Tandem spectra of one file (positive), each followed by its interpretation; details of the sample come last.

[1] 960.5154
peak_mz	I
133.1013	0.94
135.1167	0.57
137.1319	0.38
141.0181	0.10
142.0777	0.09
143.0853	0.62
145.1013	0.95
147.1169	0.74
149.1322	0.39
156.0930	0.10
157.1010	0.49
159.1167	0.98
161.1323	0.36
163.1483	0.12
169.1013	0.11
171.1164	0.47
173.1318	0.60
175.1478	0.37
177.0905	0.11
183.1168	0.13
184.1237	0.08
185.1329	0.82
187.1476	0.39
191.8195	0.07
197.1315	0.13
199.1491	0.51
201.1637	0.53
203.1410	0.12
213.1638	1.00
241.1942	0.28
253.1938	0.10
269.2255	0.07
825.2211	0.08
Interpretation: C47H78NO19+; most likely C47H74O19 as [M+NH4]+. No structure assigned.
Peaks:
- 269.2255 C20H29+
- 241.1942 C18H25+
- 213.1638 C16H21+
- 201.1637 C15H21+
- 199.1491 C15H19+
- 187.1476 C14H19+
- 185.1329 C14H17+
- 183.1168 C14H15+
- 177.0905 C11H13O2+
- 175.1478 C13H19+
- 173.1318 C13H17+
- 171.1164 C13H15+
- 169.1013 C13H13+
- 163.1483 C12H19+
- 161.1323 C12H17+
- 159.1167 C12H15+
- 157.1010 C12H13+
- 156.0930 C12H12+•
- 149.1322 C11H17+
- 147.1169 C11H15+
- 145.1013 C11H13+
- 143.0853 C11H11+
- 141.0181 C6H5O4+
- 137.1319 C10H17+
- 135.1167 C10H15+
- 133.1013 C10H13+

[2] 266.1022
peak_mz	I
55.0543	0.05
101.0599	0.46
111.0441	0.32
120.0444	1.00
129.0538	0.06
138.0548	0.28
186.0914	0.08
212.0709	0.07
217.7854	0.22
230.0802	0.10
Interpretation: Likely 2-(5-carboxypentanoylamino)benzoic acid, O=C(O)CCCCC(=O)Nc1ccccc1C(=O)O (C13H15NO5, [M+H]+).
Peaks:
- 212.0709 C13H10NO2+ (loss of 3 H2O)
- 186.0914 C12H12NO+ (loss of CH4O4)
- 138.0548 C7H8NO2+ (piece *Nc1ccccc1C(=O)O)
- 129.0538 C6H9O3+ (piece *C(=O)CCCCC(=O)O)
- 120.0444 C7H6NO+ (loss of C6H10O4)
- 111.0441 C6H7O2+ (loss of C7H9NO3)
- 101.0599 C5H9O2+ (piece *CCCCC(=O)O)
- 55.0543 C4H7+
Ranked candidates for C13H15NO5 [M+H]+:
- 75% 2-(5-carboxypentanoylamino)benzoic acid, O=C(O)CCCCC(=O)Nc1ccccc1C(=O)O
- 25% not listed

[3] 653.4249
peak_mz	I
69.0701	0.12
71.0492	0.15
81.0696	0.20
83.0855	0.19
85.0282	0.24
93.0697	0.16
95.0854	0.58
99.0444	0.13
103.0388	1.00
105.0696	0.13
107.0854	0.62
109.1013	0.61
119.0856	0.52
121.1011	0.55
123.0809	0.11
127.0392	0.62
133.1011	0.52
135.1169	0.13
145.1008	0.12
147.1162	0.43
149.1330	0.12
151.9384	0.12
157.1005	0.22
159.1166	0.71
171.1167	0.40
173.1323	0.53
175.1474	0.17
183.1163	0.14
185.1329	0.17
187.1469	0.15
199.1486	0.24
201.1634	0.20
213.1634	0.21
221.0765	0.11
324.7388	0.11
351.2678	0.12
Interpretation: Ion formula probably C36H61O10+.
Peaks:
- 351.2678 C25H35O+
- 213.1634 C16H21+
- 201.1634 C15H21+
- 199.1486 C15H19+
- 185.1329 C14H17+
- 183.1163 C14H15+
- 175.1474 C13H19+
- 173.1323 C13H17+
- 171.1167 C13H15+
- 159.1166 C12H15+
- 157.1005 C12H13+
- 149.1330 C11H17+
- 147.1162 C11H15+
- 145.1008 C11H13+
- 135.1169 C10H15+
- 133.1011 C10H13+
- 127.0392 C6H7O3+
- 123.0809 C8H11O+
- 121.1011 C9H13+
- 119.0856 C9H11+
- 109.1013 C8H13+
- 107.0854 C8H11+
- 105.0696 C8H9+
- 103.0388 C4H7O3+
- 99.0444 C5H7O2+
- 95.0854 C7H11+
- 93.0697 C7H9+
- 85.0282 C4H5O2+
- 83.0855 C6H11+
- 81.0696 C6H9+
- 71.0492 C4H7O+
- 69.0701 C5H9+

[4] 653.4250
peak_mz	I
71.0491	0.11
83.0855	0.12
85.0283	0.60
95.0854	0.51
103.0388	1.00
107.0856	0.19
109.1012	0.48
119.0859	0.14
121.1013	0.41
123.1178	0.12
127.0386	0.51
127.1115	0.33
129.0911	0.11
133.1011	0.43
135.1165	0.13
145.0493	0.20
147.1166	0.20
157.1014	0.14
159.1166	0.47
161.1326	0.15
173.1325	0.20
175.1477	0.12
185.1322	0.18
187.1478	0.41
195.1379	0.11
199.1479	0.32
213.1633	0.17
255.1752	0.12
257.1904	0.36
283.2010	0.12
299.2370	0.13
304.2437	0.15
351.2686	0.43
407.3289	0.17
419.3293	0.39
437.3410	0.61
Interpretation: Ion formula probably C36H61O10+.
Peaks:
- 351.2686 C25H35O+
- 299.2370 C21H31O+
- 257.1904 C18H25O+
- 255.1752 C18H23O+
- 213.1633 C16H21+
- 199.1479 C15H19+
- 195.1379 C12H19O2+
- 187.1478 C14H19+
- 185.1322 C14H17+
- 175.1477 C13H19+
- 173.1325 C13H17+
- 161.1326 C12H17+
- 159.1166 C12H15+
- 157.1014 C12H13+
- 147.1166 C11H15+
- 145.0493 C6H9O4+
- 135.1165 C10H15+
- 133.1011 C10H13+
- 129.0911 C7H13O2+
- 127.1115 C8H15O+
- 127.0386 C6H7O3+
- 121.1013 C9H13+
- 119.0859 C9H11+
- 109.1012 C8H13+
- 107.0856 C8H11+
- 103.0388 C4H7O3+
- 95.0854 C7H11+
- 85.0283 C4H5O2+
- 83.0855 C6H11+
- 71.0491 C4H7O+

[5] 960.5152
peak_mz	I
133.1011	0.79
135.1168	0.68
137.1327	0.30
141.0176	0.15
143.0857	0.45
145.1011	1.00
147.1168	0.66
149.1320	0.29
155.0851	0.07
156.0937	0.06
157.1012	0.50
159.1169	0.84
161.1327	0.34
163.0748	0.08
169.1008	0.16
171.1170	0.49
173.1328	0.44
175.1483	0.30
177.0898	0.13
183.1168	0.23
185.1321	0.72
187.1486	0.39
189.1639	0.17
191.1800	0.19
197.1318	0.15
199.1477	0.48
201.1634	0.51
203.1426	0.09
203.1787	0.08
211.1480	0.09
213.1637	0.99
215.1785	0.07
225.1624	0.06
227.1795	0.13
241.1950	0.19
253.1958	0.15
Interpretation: C47H78NO19+; most likely C47H74O19 as [M+NH4]+. No structure assigned.
Peaks:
- 253.1958 C19H25+
- 241.1950 C18H25+
- 227.1795 C17H23+
- 215.1785 C16H23+
- 213.1637 C16H21+
- 211.1480 C16H19+
- 203.1787 C15H23+
- 203.1426 C14H19O+
- 201.1634 C15H21+
- 199.1477 C15H19+
- 197.1318 C15H17+
- 191.1800 C14H23+
- 189.1639 C14H21+
- 187.1486 C14H19+
- 185.1321 C14H17+
- 183.1168 C14H15+
- 175.1483 C13H19+
- 173.1328 C13H17+
- 171.1170 C13H15+
- 169.1008 C13H13+
- 163.0748 C10H11O2+
- 161.1327 C12H17+
- 159.1169 C12H15+
- 157.1012 C12H13+
- 155.0851 C12H11+
- 149.1320 C11H17+
- 147.1168 C11H15+
- 145.1011 C11H13+
- 143.0857 C11H11+
- 141.0176 C6H5O4+
- 137.1327 C10H17+
- 135.1168 C10H15+
- 133.1011 C10H13+

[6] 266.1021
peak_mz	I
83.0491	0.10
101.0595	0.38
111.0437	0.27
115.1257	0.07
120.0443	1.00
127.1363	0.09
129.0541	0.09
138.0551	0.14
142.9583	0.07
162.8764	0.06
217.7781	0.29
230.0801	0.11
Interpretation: Likely 2-(5-carboxypentanoylamino)benzoic acid, O=C(O)CCCCC(=O)Nc1ccccc1C(=O)O (C13H15NO5, [M+H]+). Likely class: Benzene and substituted derivatives.
Peaks:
- 138.0551 C7H8NO2+ (piece *Nc1ccccc1C(=O)O)
- 129.0541 C6H9O3+ (piece *C(=O)CCCCC(=O)O)
- 120.0443 C7H6NO+ (loss of C6H10O4)
- 111.0437 C6H7O2+ (loss of C7H9NO3)
- 101.0595 C5H9O2+ (piece *CCCCC(=O)O)
- 83.0491 C5H7O+ (loss of C8H9NO4)
Ranked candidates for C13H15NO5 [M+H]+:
- 73% 2-(5-carboxypentanoylamino)benzoic acid, O=C(O)CCCCC(=O)Nc1ccccc1C(=O)O
- 27% not listed

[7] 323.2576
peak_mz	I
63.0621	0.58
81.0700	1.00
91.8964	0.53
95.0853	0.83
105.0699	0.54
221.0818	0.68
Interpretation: Ion formula probably C20H35O3+.
Peaks:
- 105.0699 C8H9+
- 95.0853 C7H11+
- 81.0700 C6H9+
Ranked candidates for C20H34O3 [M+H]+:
- 12% CC(C)C1CCC(C)(O)C2C3CC4(C)CCCC(C)(O4)C(O3)C12
- 88% not listed

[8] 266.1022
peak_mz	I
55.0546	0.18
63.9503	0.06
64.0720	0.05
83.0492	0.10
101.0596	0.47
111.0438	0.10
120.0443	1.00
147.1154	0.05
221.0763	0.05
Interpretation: Likely 2-(5-carboxypentanoylamino)benzoic acid, O=C(O)CCCCC(=O)Nc1ccccc1C(=O)O (C13H15NO5, [M+H]+). Likely class: Benzene and substituted derivatives.
Peaks:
- 120.0443 C7H6NO+ (loss of C6H10O4)
- 111.0438 C6H7O2+ (loss of C7H9NO3)
- 101.0596 C5H9O2+ (piece *CCCCC(=O)O)
- 83.0492 C5H7O+ (loss of C8H9NO4)
- 55.0546 C4H7+
Ranked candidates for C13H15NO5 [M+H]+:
- 74% 2-(5-carboxypentanoylamino)benzoic acid, O=C(O)CCCCC(=O)Nc1ccccc1C(=O)O
- 26% not listed
